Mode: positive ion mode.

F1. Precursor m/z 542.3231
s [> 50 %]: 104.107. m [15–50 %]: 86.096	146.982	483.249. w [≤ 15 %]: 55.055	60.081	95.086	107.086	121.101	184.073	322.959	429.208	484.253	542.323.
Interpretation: C26H50NNaO7P+; most likely C26H50NO7P as [M+Na]+. No structure assigned. Class: Glycerophospholipids. Retention 5.1 min.
Peak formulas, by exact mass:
  m/z 86.096 C5H12N+
  m/z 95.086 C7H11+
  m/z 104.107 C5H14NO+
  m/z 146.982 C2H5NaO4P+
  m/z 483.249 C23H41NaO7P+ (C3H9N lost)
  m/z 542.323 precursor

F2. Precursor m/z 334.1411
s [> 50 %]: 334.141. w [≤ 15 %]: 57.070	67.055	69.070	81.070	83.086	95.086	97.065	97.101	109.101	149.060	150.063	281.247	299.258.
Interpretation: Low-mass fragments fit 109.101 C8H13+, 97.101 C7H13+, 97.065 C6H9O+, 95.086 C7H11+, 83.086 C6H11+, 81.070 C6H9+, 69.070 C5H9+, 67.055 C5H7+, 57.070 C4H9+. Formula: undetermined. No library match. Retention 5.1 min.

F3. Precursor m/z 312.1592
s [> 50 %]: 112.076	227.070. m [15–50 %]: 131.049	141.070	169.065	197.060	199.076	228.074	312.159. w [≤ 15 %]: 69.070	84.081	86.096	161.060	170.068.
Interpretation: [M+H]+ of C19H21NO3, probably Piperettine, O=C(C=CC=CC=Cc1ccc2c(c1)OCO2)N1CCCCC1. Retention 5.0 min.
Peak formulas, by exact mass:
  m/z 69.070 C5H9+
  m/z 84.081 C5H10N+ tetrahydropyridinium (piperidine type)
  m/z 86.096 C5H12N+
  m/z 112.076 C6H10NO+
  m/z 131.049 C9H7O+
  m/z 141.070 C11H9+
  m/z 161.060 C10H9O2+
  m/z 169.065 C12H9O+
  m/z 197.060 C13H9O2+
  m/z 199.076 C13H11O2+
  m/z 227.070 C14H11O3+ (C5H11N lost)
  m/z 312.159 precursor
Candidates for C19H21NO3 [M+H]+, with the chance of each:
  Piperettine, O=C(C=CC=CC=Cc1ccc2c(c1)OCO2)N1CCCCC1 (0.72)
  not listed (0.28)

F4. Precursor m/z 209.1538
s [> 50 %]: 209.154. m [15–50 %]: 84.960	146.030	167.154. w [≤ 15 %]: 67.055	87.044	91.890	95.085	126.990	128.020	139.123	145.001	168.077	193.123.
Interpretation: Low-mass fragments fit 167.154 C10H19N2+, 139.123 C8H15N2+, 95.085 C7H11+, 87.044 C4H7O2+, 67.055 C5H7+. Formula: undetermined. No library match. Retention 5.1 min.

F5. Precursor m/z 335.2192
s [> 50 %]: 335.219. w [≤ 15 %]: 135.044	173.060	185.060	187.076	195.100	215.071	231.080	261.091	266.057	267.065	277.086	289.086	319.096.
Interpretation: Best ion formula, uncertain: C18H32NaO4+. This scan alone may not settle the call. Retention 4.9 min.

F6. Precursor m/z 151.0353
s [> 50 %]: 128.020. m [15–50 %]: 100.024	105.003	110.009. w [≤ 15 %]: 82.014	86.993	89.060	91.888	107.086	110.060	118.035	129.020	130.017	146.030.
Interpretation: Probably not a sample metabolite as such: magnesium adduct ion, MgC5H7N2O2+. Retention 4.9 min.

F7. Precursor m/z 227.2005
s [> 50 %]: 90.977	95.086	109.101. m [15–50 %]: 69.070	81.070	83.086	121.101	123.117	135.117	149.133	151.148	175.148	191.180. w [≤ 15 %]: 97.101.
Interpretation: C14H27O2+; most likely C14H26O2 as [M+H]+. No structure assigned. Retention 4.9 min.
Peak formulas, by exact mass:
  m/z 69.070 C5H9+
  m/z 81.070 C6H9+
  m/z 83.086 C6H11+
  m/z 95.086 C7H11+
  m/z 97.101 C7H13+
  m/z 109.101 C8H13+
  m/z 121.101 C9H13+
  m/z 123.117 C9H15+
  m/z 149.133 C11H17+ (C3H10O2 lost)
  m/z 151.148 C11H19+ (C3H8O2 lost)
  m/z 175.148 C13H19+ (CH8O2 lost)
  m/z 191.180 C14H23+ (2 H2O lost)

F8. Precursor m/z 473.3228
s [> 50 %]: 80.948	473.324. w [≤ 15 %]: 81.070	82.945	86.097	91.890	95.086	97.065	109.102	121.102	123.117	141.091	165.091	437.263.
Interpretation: Ion formula C27H46NaO5+; adduct and structure open. This ion alone may not settle the call. Much of the strong signal is not assigned to this ion. Retention 5.0 min.

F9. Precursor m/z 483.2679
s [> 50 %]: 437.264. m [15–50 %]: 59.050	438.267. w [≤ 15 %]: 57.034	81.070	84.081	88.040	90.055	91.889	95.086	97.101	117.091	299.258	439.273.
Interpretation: Neutral losses: CH2O2 to 437.264. Low-mass fragments fit 117.091 C6H13O2+, 95.086 C7H11+, 90.055 C3H8NO2+, 88.040 C3H6NO2+, 59.050 C3H7O+. Formula: undetermined. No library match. Retention 5.0 min.

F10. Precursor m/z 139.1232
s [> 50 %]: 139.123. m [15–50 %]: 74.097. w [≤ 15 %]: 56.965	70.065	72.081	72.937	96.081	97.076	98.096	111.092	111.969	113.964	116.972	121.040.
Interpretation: Best ion formula, uncertain: C8H15N2+. This scan alone may not settle the call. Retention 4.9 min.
Peak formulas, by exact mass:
  m/z 70.065 C4H8N+ (C4H7N lost)
  m/z 72.081 C4H10N+ (C4H5N lost)
  m/z 74.097 C4H12N+ (C4H3N lost)
  m/z 96.081 C6H10N+ (C2H5N lost)
  m/z 97.076 C5H9N2+ (C3H6 lost)
  m/z 98.096 C6H12N+ (C2H3N lost)
  m/z 111.092 C6H11N2+ (C2H4 lost)
  m/z 139.123 precursor

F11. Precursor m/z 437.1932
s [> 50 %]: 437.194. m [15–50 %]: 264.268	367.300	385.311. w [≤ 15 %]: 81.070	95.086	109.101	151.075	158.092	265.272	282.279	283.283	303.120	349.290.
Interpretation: Low-mass fragments fit 158.092 C6H12N3O2+, 109.101 C8H13+, 95.086 C7H11+, 81.070 C6H9+. Formula: undetermined. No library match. Retention 5.0 min.

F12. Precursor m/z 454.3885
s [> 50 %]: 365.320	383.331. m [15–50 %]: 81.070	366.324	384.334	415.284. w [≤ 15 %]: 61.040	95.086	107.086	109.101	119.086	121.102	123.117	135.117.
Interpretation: [M+NH4]+ of C27H48O4; probably 5beta-cholestane-3alpha,7alpha,12alpha,26-tetrol, CC(CO)CCCC(C)C1CCC2C3C(O)CC4CC(O)CCC4(C)C3CC(O)C12C or a near isomer. Retention 5.0 min.
Peak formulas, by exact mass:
  m/z 81.070 C6H9+
  m/z 95.086 C7H11+
  m/z 107.086 C8H11+
  m/z 109.101 C8H13+
  m/z 119.086 C9H11+
  m/z 121.102 C9H13+
  m/z 123.117 C9H15+
  m/z 135.117 C10H15+
  m/z 365.320 C27H41+ (H11NO4 lost)
  m/z 383.331 C27H43O+ (H9NO3 lost)
Candidates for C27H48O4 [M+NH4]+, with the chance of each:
  Cholestane-3,7,12,25-tetrol, CC(CCCC(C)(C)O)C1CCC2C3C(O)CC4CC(O)CCC4(C)C3CC(O)C12C (0.11)
  5beta-cholestane-3alpha,7alpha,12alpha,26-tetrol, CC(CO)CCCC(C)C1CCC2C3C(O)CC4CC(O)CCC4(C)C3CC(O)C12C (0.08)
  5beta-cholestane-3alpha,7alpha,12alpha,24-tetrol, CC(C)C(O)CCC(C)C1CCC2C3C(O)CC4CC(O)CCC4(C)C3CC(O)C12C (0.05)
  5beta-Cholestane-3alpha,7alpha,12alpha,23-tetrol, CC(C)CC(O)CC(C)C1CCC2C3C(O)CC4CC(O)CCC4(C)C3CC(O)C12C (0.03)
  not listed (0.73)

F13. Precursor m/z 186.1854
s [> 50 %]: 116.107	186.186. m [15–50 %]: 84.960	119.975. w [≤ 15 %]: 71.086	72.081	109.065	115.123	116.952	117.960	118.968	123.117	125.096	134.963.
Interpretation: C11H24NO+; most likely C11H23NO as [M+H]+. No structure assigned. Retention 4.9 min.

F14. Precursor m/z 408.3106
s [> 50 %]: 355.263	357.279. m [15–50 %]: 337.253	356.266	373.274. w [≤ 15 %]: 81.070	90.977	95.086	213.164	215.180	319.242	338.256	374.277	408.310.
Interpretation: [M+NH4]+ of C24H38O4; a weak lead is 7alpha-hydroxy-3-oxo-5beta-cholan-24-oate, CC(CCC(=O)O)C1CCC2C3C(O)CC4CC(=O)CCC4(C)C3CCC12C or something close to it. Retention 5.1 min.
Peak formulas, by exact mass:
  m/z 81.070 C6H9+
  m/z 95.086 C7H11+
  m/z 213.164 C16H21+
  m/z 215.180 C16H23+
  m/z 319.242 C24H31+ (H11NO4 lost)
  m/z 337.253 C24H33O+ (H9NO3 lost)
  m/z 355.263 C24H35O2+ (2 H2O + NH3 lost)
  m/z 373.274 C24H37O3+ (H2O + NH3 lost)
  m/z 408.310 precursor
Candidates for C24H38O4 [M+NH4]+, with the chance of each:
  7alpha-hydroxy-3-oxo-5beta-cholan-24-oate, CC(CCC(=O)O)C1CCC2C3C(O)CC4CC(=O)CCC4(C)C3CCC12C (0.41)
  12alpha-hydroxy-3-oxo-5beta-cholan-24-oate, CC(CCC(=O)O)C1CCC2C3CCC4CC(=O)CCC4(C)C3CC(O)C12C (0.24)
  3beta-Hydroxy-11-oxo-5beta-cholan-24-oic Acid, CC(CCC(=O)O)C1CCC2C3CCC4CC(O)CCC4(C)C3C(=O)CC12C (0.06)
  CC(CCC(=O)O)C1CCC2C3CC(=O)C4CC(O)CCC4(C)C3CCC12C (0.05)
  not listed (0.24)

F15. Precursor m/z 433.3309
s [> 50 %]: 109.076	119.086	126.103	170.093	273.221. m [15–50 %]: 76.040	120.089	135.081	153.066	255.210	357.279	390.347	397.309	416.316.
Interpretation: Best ion formula, uncertain: C27H45O4+. Retention 5.0 min.
Peak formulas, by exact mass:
  m/z 119.086 C9H11+
  m/z 135.081 C9H11O+
  m/z 255.210 C19H27+
  m/z 273.221 C19H29O+
  m/z 357.279 C24H37O2+ (C3H8O2 lost)
  m/z 397.309 C27H41O2+ (2 H2O lost)
Candidates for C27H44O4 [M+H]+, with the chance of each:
  CC1COC(C2(O)OC3CC4C5CCC6CC(O)CCC6(C)C5CCC4(C)C3C2C)C1 (0.14)
  CC1COC2(OC3CC4C5CCC6CC(O)CCC6(C)C5CCC4(C)C3C2C)C(O)C1 (0.06)
  Barbourgenin, CC1C2C(CC3C4CCC5CC(O)CCC5(C)C4CCC32C)OC12CCC(CO)CO2 (0.06)
  CC1COC2(OC3CC4C5CCC6CC(O)CCC6(C)C5CCC4(C)C3C2C)C1CO (0.06)
  not listed (0.68)
